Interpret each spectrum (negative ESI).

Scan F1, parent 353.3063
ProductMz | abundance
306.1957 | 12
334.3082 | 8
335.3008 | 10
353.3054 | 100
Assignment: Tentative composition C22H41O3-. It comes off at 8.7 min.

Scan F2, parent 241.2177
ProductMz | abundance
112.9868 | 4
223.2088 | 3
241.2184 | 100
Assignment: Composition C15H29O2-; not identified further. This scan alone may not settle the call. It comes off at 8.7 min.

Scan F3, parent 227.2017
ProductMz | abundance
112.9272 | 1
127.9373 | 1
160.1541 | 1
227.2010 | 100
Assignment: Tentative composition C14H27O2-. It comes off at 8.2 min.

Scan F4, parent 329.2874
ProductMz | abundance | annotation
311.2782 | 8 | C20H39S- loss of H2O
312.2839 | 4 | 
313.2568 | 10 | C19H37OS- loss of CH4
314.2581 | 5 | 
329.2885 | 100 | precursor
Assignment: Tentative composition C20H41OS-. This scan alone may not settle the call. It comes off at 8.7 min.

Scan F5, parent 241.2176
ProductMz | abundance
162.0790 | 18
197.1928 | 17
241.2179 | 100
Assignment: Tentative composition C15H29O2-. This scan alone may not settle the call. It comes off at 8.5 min.

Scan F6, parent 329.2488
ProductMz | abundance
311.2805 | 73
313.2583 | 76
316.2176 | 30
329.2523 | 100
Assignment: Tentative composition C22H33O2-. The spectrum may be mixed. It comes off at 8.8 min.

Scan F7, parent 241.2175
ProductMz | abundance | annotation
174.8223 | 8 | 
223.2070 | 9 | C15H27O- loss of H2O
241.2184 | 100 | precursor
Assignment: Composition C15H29O2-; not identified further. This scan alone may not settle the call. It comes off at 8.6 min.

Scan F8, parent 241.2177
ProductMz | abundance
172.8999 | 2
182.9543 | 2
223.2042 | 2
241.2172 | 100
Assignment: Ion C15H29O2-, likely [M-H]- of C15H30O2; structure open. It comes off at 8.7 min.

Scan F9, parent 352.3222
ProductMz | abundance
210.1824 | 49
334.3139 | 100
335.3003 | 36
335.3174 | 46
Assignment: Composition C22H42NO2-; not identified further. This scan alone may not settle the call. It comes off at 8.8 min.

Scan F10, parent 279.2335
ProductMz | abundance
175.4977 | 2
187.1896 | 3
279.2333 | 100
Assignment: Tentative composition C18H31O2-. This scan alone may not settle the call. It comes off at 8.7 min.

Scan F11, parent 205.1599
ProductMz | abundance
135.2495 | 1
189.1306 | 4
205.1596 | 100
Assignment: Composition C14H21O-; not identified further. This scan alone may not settle the call. It comes off at 8.3 min.

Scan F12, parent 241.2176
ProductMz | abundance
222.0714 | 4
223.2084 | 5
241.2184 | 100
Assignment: Tentative composition C15H29O2-. This scan alone may not settle the call. It comes off at 8.5 min.

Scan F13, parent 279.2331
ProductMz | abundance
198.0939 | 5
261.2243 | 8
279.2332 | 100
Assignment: Composition C18H31O2-; not identified further. This scan alone may not settle the call. It comes off at 8.8 min.

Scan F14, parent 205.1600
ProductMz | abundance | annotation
166.0159 | 3 | 
189.1286 | 6 | C13H17O- loss of CH4
205.1601 | 100 | precursor
Assignment: Ion C14H21O-, likely [M-H]- of C14H22O; structure open. This scan alone may not settle the call. It comes off at 8.2 min.
Candidates for C14H22O [M-H]-, with the chance of each: 2,4-di-tert-Butylphenol, CC(C)(C)c1ccc(O)c(C(C)(C)C)c1: 0.39; 2,6-Di-tert-butylphenol, CC(C)(C)c1cccc(C(C)(C)C)c1O: 0.22; 2,5-Di-tert-butylphenol, CC(C)(C)c1ccc(C(C)(C)C)c(O)c1: 0.13; none of these: 0.26

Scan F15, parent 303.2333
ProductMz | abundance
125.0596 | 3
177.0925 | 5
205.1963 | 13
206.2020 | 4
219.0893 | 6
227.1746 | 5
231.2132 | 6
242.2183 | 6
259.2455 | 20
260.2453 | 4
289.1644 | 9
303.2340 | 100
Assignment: Composition C20H31O2-; not identified further. It comes off at 8.6 min.

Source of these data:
Species: Asparagopsis taxiformis
Instrument: Bruker timsTOF
Extract: crude extract
Material: gametophyte thalli
Sampling year: 2021
Time: Summer
Run details: month: 8
Project: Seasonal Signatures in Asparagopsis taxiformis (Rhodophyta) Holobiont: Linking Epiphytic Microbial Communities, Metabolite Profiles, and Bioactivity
